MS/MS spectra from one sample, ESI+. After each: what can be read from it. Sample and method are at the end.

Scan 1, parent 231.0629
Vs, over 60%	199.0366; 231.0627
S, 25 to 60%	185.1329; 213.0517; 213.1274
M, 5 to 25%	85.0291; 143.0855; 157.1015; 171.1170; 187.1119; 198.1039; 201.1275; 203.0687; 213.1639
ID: Ion formula probably C11H12NaO4+. This scan alone may not settle the call. Retention 3.7 min.

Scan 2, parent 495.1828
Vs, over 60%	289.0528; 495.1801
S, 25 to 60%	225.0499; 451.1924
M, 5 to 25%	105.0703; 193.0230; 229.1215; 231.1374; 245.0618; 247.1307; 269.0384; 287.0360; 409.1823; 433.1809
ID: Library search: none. Formula: undetermined. By mass alone: 105.0703 C8H9+. Retention 3.5 min.

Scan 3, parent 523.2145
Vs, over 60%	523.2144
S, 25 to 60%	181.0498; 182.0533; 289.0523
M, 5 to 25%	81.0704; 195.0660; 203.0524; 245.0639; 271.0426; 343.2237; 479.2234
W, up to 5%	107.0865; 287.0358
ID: Ion formula probably C24H36NaO11+. This scan alone may not settle the call. Retention 3.5 min.

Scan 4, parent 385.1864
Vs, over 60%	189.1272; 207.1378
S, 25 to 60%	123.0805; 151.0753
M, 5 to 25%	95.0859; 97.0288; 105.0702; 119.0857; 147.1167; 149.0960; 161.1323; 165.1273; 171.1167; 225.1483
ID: Ion C19H29O8+, likely [M+H]+ of C19H28O8; structure open. Retention 3.3 min.
Assigned peaks: m/z 95.0859 C7H11+ | m/z 97.0288 C5H5O2+ | m/z 105.0702 C8H9+ | m/z 119.0857 C9H11+ | m/z 123.0805 C8H11O+ | m/z 147.1167 C11H15+ | m/z 149.0960 C10H13O+ | m/z 151.0753 C9H11O2+ | m/z 161.1323 C12H17+ | m/z 165.1273 C11H17O+ | m/z 171.1167 C13H15+ | m/z 189.1272 C13H17O+ | m/z 207.1378 C13H19O2+ | m/z 225.1483 C13H21O3+

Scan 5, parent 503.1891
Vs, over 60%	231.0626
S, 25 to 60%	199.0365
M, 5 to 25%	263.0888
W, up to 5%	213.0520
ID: Ion formula probably C24H32NaO10+. Retention 3.8 min.
Assigned peaks: m/z 199.0365 C10H8NaO3+ | m/z 213.0520 C11H10NaO3+ | m/z 231.0626 C11H12NaO4+ | m/z 263.0888 C12H16NaO5+

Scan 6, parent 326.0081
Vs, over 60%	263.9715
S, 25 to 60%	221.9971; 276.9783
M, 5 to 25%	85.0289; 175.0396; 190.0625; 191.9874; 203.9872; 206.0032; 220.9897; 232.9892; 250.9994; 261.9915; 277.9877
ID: Likely metal adduct ion. Retention 3.4 min.

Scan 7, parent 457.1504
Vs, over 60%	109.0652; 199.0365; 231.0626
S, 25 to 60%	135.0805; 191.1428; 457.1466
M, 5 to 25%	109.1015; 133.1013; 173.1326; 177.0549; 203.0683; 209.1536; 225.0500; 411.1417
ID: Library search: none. Formula: undetermined. By mass alone: 173.1326 C13H17+, 135.0805 C9H11O+, 133.1013 C10H13+, 109.1015 C8H13+, 109.0652 C7H9O+. Retention 3.7 min.

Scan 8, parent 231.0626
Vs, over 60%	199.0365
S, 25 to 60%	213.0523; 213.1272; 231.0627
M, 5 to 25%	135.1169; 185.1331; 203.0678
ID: Ion formula probably C11H12NaO4+. Retention 3.4 min.
Assigned peaks: m/z 199.0365 C10H8NaO3+ (loss of CH4O) | m/z 203.0678 C10H12NaO3+ (loss of CO) | m/z 213.0523 C11H10NaO3+ (loss of H2O) | m/z 231.0627 C11H12NaO4+ precursor

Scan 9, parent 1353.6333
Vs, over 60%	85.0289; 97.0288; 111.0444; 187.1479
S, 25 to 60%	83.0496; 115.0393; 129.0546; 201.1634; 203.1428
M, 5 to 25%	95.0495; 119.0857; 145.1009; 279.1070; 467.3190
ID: Ion formula probably C63H101O31+. Retention 3.7 min.
Assigned peaks: m/z 83.0496 C5H7O+ | m/z 85.0289 C4H5O2+ | m/z 95.0495 C6H7O+ | m/z 97.0288 C5H5O2+ | m/z 111.0444 C6H7O2+ | m/z 115.0393 C5H7O3+ | m/z 119.0857 C9H11+ | m/z 129.0546 C6H9O3+ | m/z 145.1009 C11H13+ | m/z 187.1479 C14H19+ | m/z 201.1634 C15H21+ | m/z 203.1428 C14H19O+

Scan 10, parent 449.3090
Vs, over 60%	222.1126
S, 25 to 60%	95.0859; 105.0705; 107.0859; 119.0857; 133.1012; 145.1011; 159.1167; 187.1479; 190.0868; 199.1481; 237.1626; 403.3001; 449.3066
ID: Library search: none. Formula: undetermined. By mass alone: 159.1167 C12H15+, 145.1011 C11H13+, 133.1012 C10H13+, 119.0857 C9H11+, 107.0859 C8H11+, 105.0705 C8H9+, 95.0859 C7H11+. Retention 3.7 min.

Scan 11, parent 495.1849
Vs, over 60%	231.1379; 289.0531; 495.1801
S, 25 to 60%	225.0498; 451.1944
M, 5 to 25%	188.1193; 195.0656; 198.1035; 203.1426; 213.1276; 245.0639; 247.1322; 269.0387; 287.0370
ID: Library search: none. Formula: undetermined. Retention 3.6 min.

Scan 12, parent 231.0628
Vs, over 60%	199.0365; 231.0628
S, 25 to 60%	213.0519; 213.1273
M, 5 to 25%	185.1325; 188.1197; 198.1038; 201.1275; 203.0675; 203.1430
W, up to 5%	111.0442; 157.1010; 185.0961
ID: Ion C11H12NaO4+, likely [M+Na]+ of C11H12O4; structure open. This scan alone may not settle the call. Retention 3.5 min.
Assigned peaks: m/z 111.0442 C6H7O2+ | m/z 199.0365 C10H8NaO3+ (loss of CH4O) | m/z 203.0675 C10H12NaO3+ (loss of CO) | m/z 213.0519 C11H10NaO3+ (loss of H2O) | m/z 231.0628 C11H12NaO4+ precursor

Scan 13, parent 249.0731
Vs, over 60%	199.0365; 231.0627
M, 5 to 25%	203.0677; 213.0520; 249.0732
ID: [M+Na]+ of C11H14O5; best candidate, uncertain: Genipin, COC(=O)C1=COC(O)C2C(CO)=CCC12. Likely class: Prenol lipids. Retention 3.4 min.
Possible structures for C11H14O5 [M+Na]+ (probability): Genipin, COC(=O)C1=COC(O)C2C(CO)=CCC12, p=0.58 | COC(=O)C1=C2CCC(C)=C2C(O)OC1O, p=0.07 | other, p=0.35
Assigned peaks: m/z 203.0677 C10H12NaO3+ (loss of CH2O2) | m/z 231.0627 C11H12NaO4+ (loss of H2O) | m/z 249.0732 C11H14NaO5+ precursor

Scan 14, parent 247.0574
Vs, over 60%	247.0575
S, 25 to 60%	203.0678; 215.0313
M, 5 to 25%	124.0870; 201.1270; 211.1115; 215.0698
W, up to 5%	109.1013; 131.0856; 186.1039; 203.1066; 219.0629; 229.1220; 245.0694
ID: Ion C11H12NaO5+, likely [M+Na]+ of C11H12O5; structure open. Retention 3.7 min.

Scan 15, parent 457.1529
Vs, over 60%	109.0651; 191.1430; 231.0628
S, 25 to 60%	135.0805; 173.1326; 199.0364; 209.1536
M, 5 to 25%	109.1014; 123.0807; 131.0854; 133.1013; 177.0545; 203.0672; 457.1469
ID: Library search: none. Candidate ion formulas, none certain: C15H30NaO14+, score 0.16. By mass alone: 173.1326 C13H17+, 135.0805 C9H11O+, 133.1013 C10H13+, 131.0854 C10H11+, 123.0807 C8H11O+, 109.1014 C8H13+, 109.0651 C7H9O+. Retention 3.7 min.

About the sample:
Species: Stachytarpheta cayennensis
Instrument: Q Exactive
Method: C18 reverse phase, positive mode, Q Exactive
Material: plant
Extract: methanol-water (4:1)
Latitude and longitude as deposited: 21.62 N, 158.02 W
Dataset: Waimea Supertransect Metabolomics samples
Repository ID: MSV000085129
